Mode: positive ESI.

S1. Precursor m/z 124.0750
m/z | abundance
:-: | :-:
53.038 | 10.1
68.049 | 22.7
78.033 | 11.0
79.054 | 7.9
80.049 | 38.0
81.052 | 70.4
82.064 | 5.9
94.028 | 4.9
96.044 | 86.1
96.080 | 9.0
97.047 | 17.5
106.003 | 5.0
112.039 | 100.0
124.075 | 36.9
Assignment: C7H10NO+; most likely C7H9NO as [M+H]+. No structure assigned. RT = 0.4 min

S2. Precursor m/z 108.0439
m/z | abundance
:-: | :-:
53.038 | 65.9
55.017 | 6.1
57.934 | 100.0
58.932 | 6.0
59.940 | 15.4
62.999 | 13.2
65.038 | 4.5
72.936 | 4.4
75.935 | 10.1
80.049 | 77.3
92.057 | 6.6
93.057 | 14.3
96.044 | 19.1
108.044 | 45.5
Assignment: Ion formula C6H6NO+; adduct and structure open. (p = 0.99). RT = 0.8 min.
Assigned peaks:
m/z 108.044 C6H6NO+ (precursor)
m/z 80.049 C5H6N+ (CO lost)
m/z 65.038 C5H5+ (HNCO lost)
m/z 55.017 C3H3O+ (C3H3N lost)
m/z 53.038 C4H5+ (C2HNO lost)

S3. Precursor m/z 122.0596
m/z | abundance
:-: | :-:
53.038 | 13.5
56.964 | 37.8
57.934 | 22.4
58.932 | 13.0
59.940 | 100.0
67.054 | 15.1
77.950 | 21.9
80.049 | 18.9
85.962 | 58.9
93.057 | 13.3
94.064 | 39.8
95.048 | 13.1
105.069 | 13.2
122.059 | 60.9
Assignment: Ion formula C7H8NO+; adduct and structure open. Some main peaks are unassigned, so the spectrum may be mixed. RT = 0.8 min

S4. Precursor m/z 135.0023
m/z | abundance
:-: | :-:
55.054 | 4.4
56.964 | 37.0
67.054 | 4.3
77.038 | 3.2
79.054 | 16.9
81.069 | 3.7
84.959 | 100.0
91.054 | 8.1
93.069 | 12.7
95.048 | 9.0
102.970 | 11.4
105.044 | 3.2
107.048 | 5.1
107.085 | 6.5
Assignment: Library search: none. No formula scored well. RT = 0.9 min

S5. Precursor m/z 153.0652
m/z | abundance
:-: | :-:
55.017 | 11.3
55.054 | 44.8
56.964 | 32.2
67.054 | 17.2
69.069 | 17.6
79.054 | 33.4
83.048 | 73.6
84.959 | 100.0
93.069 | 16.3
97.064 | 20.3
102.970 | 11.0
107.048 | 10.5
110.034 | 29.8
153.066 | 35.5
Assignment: Best ion formula, uncertain: C7H9N2O2+. The call may need more than this one scan. (p = 0.81). RT = 2.2 min.
Assigned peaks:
m/z 153.066 C7H9N2O2+ (precursor)
m/z 97.064 C6H9O+ (CN2O lost)
m/z 83.048 C5H7O+ (C2H2N2O lost)
m/z 79.054 C6H7+ (CH2N2O2 lost)
m/z 69.069 C5H9+ (C2N2O2 lost)
m/z 67.054 C5H7+ (C2H2N2O2 lost)
m/z 55.054 C4H7+ (C3H2N2O2 lost)
m/z 55.017 C3H3O+ (C4H6N2O lost)

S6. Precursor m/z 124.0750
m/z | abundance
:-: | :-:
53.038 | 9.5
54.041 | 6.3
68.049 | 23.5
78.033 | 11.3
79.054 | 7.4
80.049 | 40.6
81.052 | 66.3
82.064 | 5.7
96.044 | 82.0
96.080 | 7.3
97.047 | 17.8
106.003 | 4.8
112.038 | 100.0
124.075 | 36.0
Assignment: C7H10NO+; most likely C7H9NO as [M+H]+. No structure assigned. RT = 2.7 min

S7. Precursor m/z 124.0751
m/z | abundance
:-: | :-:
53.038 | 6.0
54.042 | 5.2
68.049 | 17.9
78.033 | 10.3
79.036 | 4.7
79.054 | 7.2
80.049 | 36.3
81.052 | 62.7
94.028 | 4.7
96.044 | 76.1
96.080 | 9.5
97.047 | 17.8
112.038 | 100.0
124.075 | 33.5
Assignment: C7H10NO+; most likely C7H9NO as [M+H]+. No structure assigned. RT = 3.4 min

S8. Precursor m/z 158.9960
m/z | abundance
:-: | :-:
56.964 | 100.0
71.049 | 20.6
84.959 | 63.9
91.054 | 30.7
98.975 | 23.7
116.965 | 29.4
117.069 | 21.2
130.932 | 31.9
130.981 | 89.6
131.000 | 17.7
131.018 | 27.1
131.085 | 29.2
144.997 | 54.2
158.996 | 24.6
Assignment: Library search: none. No formula scored well. Losses from the precursor: CO to 131.000, C2H4O2 to 98.975. RT = 3.8 min

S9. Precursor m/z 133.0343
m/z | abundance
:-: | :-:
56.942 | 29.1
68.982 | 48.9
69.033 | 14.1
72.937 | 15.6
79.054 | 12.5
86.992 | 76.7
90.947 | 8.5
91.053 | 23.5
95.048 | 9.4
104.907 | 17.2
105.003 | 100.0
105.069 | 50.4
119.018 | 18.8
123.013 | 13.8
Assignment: Likely magnesium adduct ion: MgC3H9O4+. (p = 0.97). RT = 3.9 min

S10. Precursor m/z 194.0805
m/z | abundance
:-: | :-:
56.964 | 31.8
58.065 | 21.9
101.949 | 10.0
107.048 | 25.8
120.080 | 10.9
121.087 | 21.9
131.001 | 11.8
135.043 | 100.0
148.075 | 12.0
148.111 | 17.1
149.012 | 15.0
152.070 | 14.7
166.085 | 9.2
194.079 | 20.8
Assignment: C10H12NO3+; most likely C10H11NO3 as [M+H]+. No structure assigned. (p = 0.80). RT = 4.6 min.
Assigned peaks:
m/z 194.079 C10H12NO3+ (precursor)
m/z 166.085 C9H12NO2+ (CO lost)
m/z 152.070 C8H10NO2+ (C2H2O lost)
m/z 148.075 C9H10NO+ (CH2O2 lost)
m/z 135.043 C8H7O2+ (C2H5NO lost)
m/z 121.087 C8H11N+•
m/z 120.080 C8H10N+ (C2H2O3 lost)
m/z 107.048 C7H7O+ (C3H5NO2 lost)
m/z 58.065 C3H8N+
Structure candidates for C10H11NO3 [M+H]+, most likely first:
N-[(E)-2-(2,5-dihydroxyphenyl)ethenyl]-N-methylformamide, CN(C=O)C=Cc1cc(O)ccc1O, p=31%
N-acetyldopamine quinone methide, CC(=O)NCC=C1C=CC(=O)C(O)=C1, p=6%
none of these, p=63%

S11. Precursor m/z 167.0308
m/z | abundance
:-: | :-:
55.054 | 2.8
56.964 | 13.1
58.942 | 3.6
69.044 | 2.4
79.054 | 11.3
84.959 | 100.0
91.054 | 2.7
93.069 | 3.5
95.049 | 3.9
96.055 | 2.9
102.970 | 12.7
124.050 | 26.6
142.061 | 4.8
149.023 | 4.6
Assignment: Best ion formula, uncertain: C6H8NaO4+. Some main peaks are unassigned, so the spectrum may be mixed. RT = 4.7 min

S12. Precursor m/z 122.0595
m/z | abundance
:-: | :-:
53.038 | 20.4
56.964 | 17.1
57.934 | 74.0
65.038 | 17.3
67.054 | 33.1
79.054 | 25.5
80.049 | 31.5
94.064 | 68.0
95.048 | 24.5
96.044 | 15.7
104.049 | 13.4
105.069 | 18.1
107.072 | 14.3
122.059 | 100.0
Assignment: Ion formula C7H8NO+; adduct and structure open. (p = 0.97). RT = 5.8 min.
Assigned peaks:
m/z 122.059 C7H8NO+ (precursor)
m/z 104.049 C7H6N+ (H2O lost)
m/z 96.044 C5H6NO+ (C2H2 lost)
m/z 95.048 C6H7O+ (HCN lost)
m/z 94.064 C6H8N+ (CO lost)
m/z 80.049 C5H6N+ (C2H2O lost)
m/z 79.054 C6H7+ (HNCO lost)
m/z 67.054 C5H7+ (C2HNO lost)
m/z 65.038 C5H5+ (C2H3NO lost)
m/z 53.038 C4H5+ (C3H3NO lost)

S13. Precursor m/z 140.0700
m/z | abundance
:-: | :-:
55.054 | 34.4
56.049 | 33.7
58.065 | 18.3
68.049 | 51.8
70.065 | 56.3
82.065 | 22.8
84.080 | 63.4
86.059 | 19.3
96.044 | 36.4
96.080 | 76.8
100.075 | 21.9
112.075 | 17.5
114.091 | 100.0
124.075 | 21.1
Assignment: Ion formula C7H10NO2+; adduct and structure open. (p = 1.00). RT = 6.4 min.
Assigned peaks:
m/z 112.075 C6H10NO+ (CO lost)
m/z 96.080 C6H10N+ (CO2 lost)
m/z 96.044 C5H6NO+ (C2H4O lost)
m/z 86.059 C4H8NO+ (C3H2O lost)
m/z 84.080 C5H10N+ (C2O2 lost)
m/z 82.065 C5H8N+ (C2H2O2 lost)
m/z 70.065 C4H8N+ (C3H2O2 lost)
m/z 68.049 C4H6N+ (C3H4O2 lost)
m/z 58.065 C3H8N+ (C4H2O2 lost)
m/z 56.049 C3H6N+ (C4H4O2 lost)
m/z 55.054 C4H7+ (C3H3NO2 lost)

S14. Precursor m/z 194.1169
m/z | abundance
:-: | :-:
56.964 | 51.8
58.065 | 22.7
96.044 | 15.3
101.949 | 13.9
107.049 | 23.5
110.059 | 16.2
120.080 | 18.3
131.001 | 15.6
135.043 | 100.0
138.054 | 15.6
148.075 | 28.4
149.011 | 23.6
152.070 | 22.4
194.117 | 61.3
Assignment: C11H16NO2+; most likely C11H15NO2 as [M+H]+. No structure assigned. (p = 0.79). RT = 6.4 min.
Assigned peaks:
m/z 194.117 C11H16NO2+ (precursor)
m/z 152.070 C8H10NO2+ (C3H6 lost)
m/z 148.075 C9H10NO+ (C2H6O lost)
m/z 138.054 C7H8NO2+ (C4H8 lost)
m/z 135.043 C8H7O2+ (C3H9N lost)
m/z 120.080 C8H10N+ (C3H6O2 lost)
m/z 110.059 C6H8NO+ (C5H8O lost)
m/z 107.049 C7H7O+ (C4H9NO lost)
m/z 96.044 C5H6NO+ (C6H10O lost)
m/z 58.065 C3H8N+

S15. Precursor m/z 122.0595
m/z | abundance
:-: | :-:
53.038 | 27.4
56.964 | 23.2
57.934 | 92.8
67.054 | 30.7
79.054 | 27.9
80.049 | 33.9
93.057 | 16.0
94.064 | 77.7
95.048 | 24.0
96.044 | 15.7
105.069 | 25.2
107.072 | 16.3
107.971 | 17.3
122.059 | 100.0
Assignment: Ion formula C7H8NO+; adduct and structure open. (p = 0.97). RT = 6.4 min.
Assigned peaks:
m/z 122.059 C7H8NO+ (precursor)
m/z 96.044 C5H6NO+ (C2H2 lost)
m/z 95.048 C6H7O+ (HCN lost)
m/z 94.064 C6H8N+ (CO lost)
m/z 93.057 C6H7N+•
m/z 80.049 C5H6N+ (C2H2O lost)
m/z 79.054 C6H7+ (HNCO lost)
m/z 67.054 C5H7+ (C2HNO lost)
m/z 53.038 C4H5+ (C3H3NO lost)

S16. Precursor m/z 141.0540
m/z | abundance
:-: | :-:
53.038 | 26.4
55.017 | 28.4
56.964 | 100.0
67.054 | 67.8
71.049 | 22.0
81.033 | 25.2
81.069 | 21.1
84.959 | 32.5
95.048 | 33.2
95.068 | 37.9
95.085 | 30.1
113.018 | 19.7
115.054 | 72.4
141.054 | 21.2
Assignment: Best ion formula, uncertain: C7H9O3+. RT = 6.4 min

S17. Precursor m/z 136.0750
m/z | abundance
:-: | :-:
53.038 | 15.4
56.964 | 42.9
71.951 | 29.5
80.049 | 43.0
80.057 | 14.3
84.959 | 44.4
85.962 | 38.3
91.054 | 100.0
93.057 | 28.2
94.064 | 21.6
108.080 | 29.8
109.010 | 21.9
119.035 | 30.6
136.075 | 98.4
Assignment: Ion formula C8H10NO+; adduct and structure open. RT = 6.5 min

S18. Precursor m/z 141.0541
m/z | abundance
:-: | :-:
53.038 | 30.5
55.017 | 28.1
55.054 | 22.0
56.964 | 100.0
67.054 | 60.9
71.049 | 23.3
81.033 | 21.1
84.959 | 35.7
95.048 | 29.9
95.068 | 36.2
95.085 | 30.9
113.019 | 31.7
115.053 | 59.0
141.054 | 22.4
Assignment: Best ion formula, uncertain: C7H9O3+. RT = 8.0 min

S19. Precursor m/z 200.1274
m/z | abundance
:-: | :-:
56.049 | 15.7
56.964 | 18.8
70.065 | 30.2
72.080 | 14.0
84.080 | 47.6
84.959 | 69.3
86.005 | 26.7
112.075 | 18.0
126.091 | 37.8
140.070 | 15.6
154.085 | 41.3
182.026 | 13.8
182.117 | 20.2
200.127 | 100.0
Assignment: Ion formula C10H18NO3+; adduct and structure open. (p = 0.99). RT = 8.1 min.
Assigned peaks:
m/z 200.127 C10H18NO3+ (precursor)
m/z 182.117 C10H16NO2+ (H2O lost)
m/z 154.085 C8H12NO2+ (C2H6O lost)
m/z 140.070 C7H10NO2+ (C3H8O lost)
m/z 126.091 C7H12NO+ (C3H6O2 lost)
m/z 112.075 C6H10NO+ (C4H8O2 lost)
m/z 84.080 C5H10N+
m/z 72.080 C4H10N+
m/z 70.065 C4H8N+
m/z 56.049 C3H6N+

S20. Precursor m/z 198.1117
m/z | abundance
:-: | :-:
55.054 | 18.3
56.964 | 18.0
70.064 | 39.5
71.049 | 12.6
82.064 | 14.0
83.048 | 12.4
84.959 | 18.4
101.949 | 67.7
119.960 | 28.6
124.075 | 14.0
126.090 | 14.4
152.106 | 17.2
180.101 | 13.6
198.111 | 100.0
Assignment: Ion formula C10H16NO3+; adduct and structure open. (p = 0.93). RT = 8.4 min.
Assigned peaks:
m/z 198.111 C10H16NO3+ (precursor)
m/z 180.101 C10H14NO2+ (H2O lost)
m/z 152.106 C9H14NO+ (CH2O2 lost)
m/z 126.090 C7H12NO+ (C3H4O2 lost)
m/z 124.075 C7H10NO+ (C3H6O2 lost)
m/z 83.048 C5H7O+
m/z 82.064 C5H8N+
m/z 71.049 C4H7O+
m/z 70.064 C4H8N+
m/z 55.054 C4H7+

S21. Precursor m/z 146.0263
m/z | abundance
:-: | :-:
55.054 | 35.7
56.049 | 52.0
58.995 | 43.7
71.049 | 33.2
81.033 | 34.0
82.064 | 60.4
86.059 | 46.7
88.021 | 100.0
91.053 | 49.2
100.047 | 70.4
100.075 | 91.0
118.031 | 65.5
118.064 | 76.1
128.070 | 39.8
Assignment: Best ion formula, uncertain: C5H8NO2S+. The call may need more than this one scan. (p = 0.74). RT = 9.2 min.
Assigned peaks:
m/z 118.031 C4H8NOS+ (CO lost)
m/z 88.021 C3H6NS+ (C2H2O2 lost)
m/z 86.059 C4H8NO+ (COS lost)
m/z 82.064 C5H8N+ (O2S lost)
m/z 81.033 C5H5O+ (H3NOS lost)
m/z 71.049 C4H7O+ (CHNOS lost)
m/z 58.995 C2H3S+ (C3H5NO2 lost)
m/z 56.049 C3H6N+ (C2H2O2S lost)
m/z 55.054 C4H7+ (CHNO2S lost)
Structure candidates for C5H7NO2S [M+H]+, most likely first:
2-oxo-2-(1,3-thiazolidin-4-yl)acetaldehyde, O=CC(=O)C1CSCN1, p=7%
2-oxo-2-(1,3-thiazolidin-5-yl)acetaldehyde, O=CC(=O)C1CNCS1, p=5%
none of these, p=88%

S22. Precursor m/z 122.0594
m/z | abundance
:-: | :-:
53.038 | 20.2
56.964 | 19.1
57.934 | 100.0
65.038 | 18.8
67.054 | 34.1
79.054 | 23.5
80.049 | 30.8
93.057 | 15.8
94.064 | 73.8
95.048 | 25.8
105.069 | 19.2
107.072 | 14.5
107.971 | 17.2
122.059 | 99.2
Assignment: Ion formula C7H8NO+; adduct and structure open. (p = 0.97). RT = 9.2 min.
Assigned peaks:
m/z 122.059 C7H8NO+ (precursor)
m/z 95.048 C6H7O+ (HCN lost)
m/z 94.064 C6H8N+ (CO lost)
m/z 93.057 C6H7N+•
m/z 80.049 C5H6N+ (C2H2O lost)
m/z 79.054 C6H7+ (HNCO lost)
m/z 67.054 C5H7+ (C2HNO lost)
m/z 65.038 C5H5+ (C2H3NO lost)
m/z 53.038 C4H5+ (C3H3NO lost)

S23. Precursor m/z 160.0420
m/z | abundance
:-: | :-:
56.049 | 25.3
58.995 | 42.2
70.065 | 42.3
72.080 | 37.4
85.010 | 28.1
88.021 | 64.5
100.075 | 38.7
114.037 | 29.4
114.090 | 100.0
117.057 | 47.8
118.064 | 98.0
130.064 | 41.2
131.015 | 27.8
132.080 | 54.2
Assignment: Ion formula C6H10NO2S+; adduct and structure open. (p = 0.97). RT = 9.6 min.
Assigned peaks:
m/z 131.015 C5H7O2S+ (CH3N lost)
m/z 114.037 C5H8NS+ (CH2O2 lost)
m/z 100.075 C5H10NO+ (COS lost)
m/z 88.021 C3H6NS+ (C3H4O2 lost)
m/z 85.010 C4H5S+ (C2H5NO2 lost)
m/z 72.080 C4H10N+ (C2O2S lost)
m/z 70.065 C4H8N+ (C2H2O2S lost)
m/z 58.995 C2H3S+
m/z 56.049 C3H6N+

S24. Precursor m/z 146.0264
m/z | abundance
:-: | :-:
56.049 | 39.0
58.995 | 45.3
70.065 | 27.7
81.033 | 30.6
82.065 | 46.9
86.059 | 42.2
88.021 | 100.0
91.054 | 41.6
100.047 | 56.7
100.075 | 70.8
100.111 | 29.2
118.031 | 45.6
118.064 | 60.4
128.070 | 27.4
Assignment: C5H8NO2S+; most likely C5H7NO2S as [M+H]+. No structure assigned. (p = 0.76). RT = 9.6 min.
Assigned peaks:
m/z 118.031 C4H8NOS+ (CO lost)
m/z 88.021 C3H6NS+ (C2H2O2 lost)
m/z 86.059 C4H8NO+ (COS lost)
m/z 82.065 C5H8N+ (O2S lost)
m/z 81.033 C5H5O+ (H3NOS lost)
m/z 70.065 C4H8N+ (CO2S lost)
m/z 58.995 C2H3S+ (C3H5NO2 lost)
m/z 56.049 C3H6N+ (C2H2O2S lost)
Structure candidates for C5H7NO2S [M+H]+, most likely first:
2-oxo-2-(1,3-thiazolidin-4-yl)acetaldehyde, O=CC(=O)C1CSCN1, p=6%
2-oxo-2-(1,3-thiazolidin-5-yl)acetaldehyde, O=CC(=O)C1CNCS1, p=6%
none of these, p=88%

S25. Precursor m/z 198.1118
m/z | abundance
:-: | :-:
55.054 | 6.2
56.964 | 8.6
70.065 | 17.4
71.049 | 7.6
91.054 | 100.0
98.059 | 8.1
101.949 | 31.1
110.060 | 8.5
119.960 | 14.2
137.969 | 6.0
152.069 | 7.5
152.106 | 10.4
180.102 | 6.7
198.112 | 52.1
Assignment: C10H16NO3+; most likely C10H15NO3 as [M+H]+. No structure assigned. (p = 0.79). RT = 9.9 min.
Assigned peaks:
m/z 198.112 C10H16NO3+ (precursor)
m/z 152.106 C9H14NO+ (CH2O2 lost)
m/z 152.069 C8H10NO2+ (C2H6O lost)
m/z 110.060 C6H8NO+ (C4H8O2 lost)
m/z 98.059 C5H8NO+
m/z 91.054 C7H7+
m/z 71.049 C4H7O+
m/z 70.065 C4H8N+
m/z 55.054 C4H7+

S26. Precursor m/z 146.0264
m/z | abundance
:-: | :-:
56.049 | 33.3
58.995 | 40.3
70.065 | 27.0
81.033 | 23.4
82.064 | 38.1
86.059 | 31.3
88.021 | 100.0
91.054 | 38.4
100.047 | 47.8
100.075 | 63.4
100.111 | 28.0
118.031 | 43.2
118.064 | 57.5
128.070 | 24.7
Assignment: C5H8NO2S+; most likely C5H7NO2S as [M+H]+. No structure assigned. (p = 0.76). RT = 10.0 min.
Assigned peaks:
m/z 118.031 C4H8NOS+ (CO lost)
m/z 88.021 C3H6NS+ (C2H2O2 lost)
m/z 86.059 C4H8NO+ (COS lost)
m/z 82.064 C5H8N+ (O2S lost)
m/z 81.033 C5H5O+ (H3NOS lost)
m/z 70.065 C4H8N+ (CO2S lost)
m/z 58.995 C2H3S+ (C3H5NO2 lost)
m/z 56.049 C3H6N+ (C2H2O2S lost)
Structure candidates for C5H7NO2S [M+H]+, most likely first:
2-oxo-2-(1,3-thiazolidin-4-yl)acetaldehyde, O=CC(=O)C1CSCN1, p=6%
2-oxo-2-(1,3-thiazolidin-5-yl)acetaldehyde, O=CC(=O)C1CNCS1, p=6%
none of these, p=88%

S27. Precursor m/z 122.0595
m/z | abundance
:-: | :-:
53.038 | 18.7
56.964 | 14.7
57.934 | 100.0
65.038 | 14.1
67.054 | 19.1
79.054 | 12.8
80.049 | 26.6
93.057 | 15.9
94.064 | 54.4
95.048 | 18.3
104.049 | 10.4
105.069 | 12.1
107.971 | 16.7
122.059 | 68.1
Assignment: Ion formula C7H8NO+; adduct and structure open. (p = 0.97). RT = 10.1 min.
Assigned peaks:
m/z 122.059 C7H8NO+ (precursor)
m/z 104.049 C7H6N+ (H2O lost)
m/z 95.048 C6H7O+ (HCN lost)
m/z 94.064 C6H8N+ (CO lost)
m/z 93.057 C6H7N+•
m/z 80.049 C5H6N+ (C2H2O lost)
m/z 79.054 C6H7+ (HNCO lost)
m/z 67.054 C5H7+ (C2HNO lost)
m/z 65.038 C5H5+ (C2H3NO lost)
m/z 53.038 C4H5+ (C3H3NO lost)

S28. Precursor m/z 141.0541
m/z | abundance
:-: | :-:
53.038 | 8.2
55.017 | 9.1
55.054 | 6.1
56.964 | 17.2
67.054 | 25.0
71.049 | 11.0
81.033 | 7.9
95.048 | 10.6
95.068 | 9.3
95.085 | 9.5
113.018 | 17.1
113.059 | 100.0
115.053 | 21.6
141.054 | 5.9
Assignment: C7H9O3+; most likely C7H8O3 as [M+H]+. No structure assigned. (p = 0.80). RT = 10.3 min.
Assigned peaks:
m/z 141.054 C7H9O3+ (precursor)
m/z 113.059 C6H9O2+ (CO lost)
m/z 95.048 C6H7O+ (CH2O2 lost)
m/z 81.033 C5H5O+ (C2H4O2 lost)
m/z 71.049 C4H7O+ (C3H2O2 lost)
m/z 67.054 C5H7+ (C2H2O3 lost)
m/z 55.054 C4H7+ (C3H2O3 lost)
m/z 55.017 C3H3O+ (C4H6O2 lost)
m/z 53.038 C4H5+ (C3H4O3 lost)

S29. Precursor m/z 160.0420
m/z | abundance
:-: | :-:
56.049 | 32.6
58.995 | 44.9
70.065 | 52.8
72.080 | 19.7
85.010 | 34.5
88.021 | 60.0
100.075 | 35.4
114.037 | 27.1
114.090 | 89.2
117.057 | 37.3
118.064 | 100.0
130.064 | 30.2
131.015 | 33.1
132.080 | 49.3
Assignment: Ion formula C6H10NO2S+; adduct and structure open. (p = 0.97). RT = 10.4 min.
Assigned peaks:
m/z 131.015 C5H7O2S+ (CH3N lost)
m/z 114.037 C5H8NS+ (CH2O2 lost)
m/z 100.075 C5H10NO+ (COS lost)
m/z 88.021 C3H6NS+ (C3H4O2 lost)
m/z 85.010 C4H5S+ (C2H5NO2 lost)
m/z 72.080 C4H10N+ (C2O2S lost)
m/z 70.065 C4H8N+ (C2H2O2S lost)
m/z 58.995 C2H3S+
m/z 56.049 C3H6N+

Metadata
Mass spectrometer: Orbitrap Fusion Lumos
Run type: blank
Method: C18 HSS T3, positive mode
Dataset: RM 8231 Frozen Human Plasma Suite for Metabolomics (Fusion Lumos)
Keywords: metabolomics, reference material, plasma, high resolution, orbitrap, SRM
